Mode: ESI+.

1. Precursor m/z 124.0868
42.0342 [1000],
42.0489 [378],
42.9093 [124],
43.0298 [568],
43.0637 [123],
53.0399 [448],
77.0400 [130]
Tentative composition C6H10N3+. Observed at 0.2 min.

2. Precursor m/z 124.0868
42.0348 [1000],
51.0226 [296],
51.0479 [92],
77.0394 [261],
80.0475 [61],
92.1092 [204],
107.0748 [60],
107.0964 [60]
Composition C6H10N3+; not identified further. This scan alone may not settle the call. Observed at 0.4 min.

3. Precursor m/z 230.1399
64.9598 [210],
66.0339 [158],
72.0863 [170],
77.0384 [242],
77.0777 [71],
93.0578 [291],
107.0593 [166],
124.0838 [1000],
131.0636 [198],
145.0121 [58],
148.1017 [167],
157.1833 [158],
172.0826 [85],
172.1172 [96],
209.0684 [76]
Tentative composition C12H16N5+. This spectrum alone may not be enough to confirm it. Some main peaks are unassigned, so the spectrum may be mixed. Observed at 0.6 min.

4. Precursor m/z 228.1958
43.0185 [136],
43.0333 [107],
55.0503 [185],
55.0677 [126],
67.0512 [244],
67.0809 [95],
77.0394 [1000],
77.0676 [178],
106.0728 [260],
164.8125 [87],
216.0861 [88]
Tentative composition C13H26NO2+. Observed at 0.8 min.

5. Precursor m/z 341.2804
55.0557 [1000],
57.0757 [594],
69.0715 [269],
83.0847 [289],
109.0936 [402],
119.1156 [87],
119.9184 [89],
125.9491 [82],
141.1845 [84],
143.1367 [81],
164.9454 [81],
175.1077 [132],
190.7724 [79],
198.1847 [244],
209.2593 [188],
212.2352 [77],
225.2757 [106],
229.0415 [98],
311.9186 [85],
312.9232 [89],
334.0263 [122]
Assigned ions: 198.1847 C12H24NO+, 175.1077 C7H15N2O3+, 83.0847 C6H11+. Tentative composition C19H37N2O3+. Some main peaks are unassigned, so the spectrum may be mixed. Observed at 1.0 min.

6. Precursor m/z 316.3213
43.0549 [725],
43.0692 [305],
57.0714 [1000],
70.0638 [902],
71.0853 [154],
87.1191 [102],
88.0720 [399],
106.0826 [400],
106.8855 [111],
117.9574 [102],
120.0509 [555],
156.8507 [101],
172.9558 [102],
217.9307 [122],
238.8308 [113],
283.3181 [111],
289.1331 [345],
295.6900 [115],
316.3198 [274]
Composition C19H42NO2+; not identified further. Some main peaks are unassigned, so the spectrum may be mixed. Observed at 1.0 min.

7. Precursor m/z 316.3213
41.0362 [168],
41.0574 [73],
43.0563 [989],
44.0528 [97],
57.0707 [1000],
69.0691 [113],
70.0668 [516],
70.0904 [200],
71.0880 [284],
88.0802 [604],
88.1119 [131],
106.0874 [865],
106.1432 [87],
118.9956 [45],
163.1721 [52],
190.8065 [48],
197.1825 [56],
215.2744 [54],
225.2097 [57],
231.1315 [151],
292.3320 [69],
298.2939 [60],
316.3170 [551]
Fragments with one fitting formula: 88.1119 C5H14N+, 69.0691 C5H9+. No confident formula. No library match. Observed at 1.2 min.

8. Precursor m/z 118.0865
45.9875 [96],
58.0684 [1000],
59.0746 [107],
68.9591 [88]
Composition C5H12NO2+; not identified further. Some main peaks are unassigned, so the spectrum may be mixed. Observed at 1.2 min.

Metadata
Species: Rattus norvegicus
Study design: Rats were fed diets differing in starch type (control amylopectin starch, high-amylose resistant starch, whole grain waxy flour, whole grain high-amylose flour). Plasma metabolites, especially indoles and bile salts that gut microbiota may modify, were profiled by mass spectrometry.
Treatment: control diet (Amioca starch, no resistant starch)
Material: plasma
Group: pooled sample per diet group
Method: lipidomics CSH MS/MS positive
Data set: Metabolomics Workbench ST000343 - GNPS - Modification of metabolites by gut microbiota in response to diet
Keywords: Metabolomics Workbench, ST000343, Case-Control (3 groups)
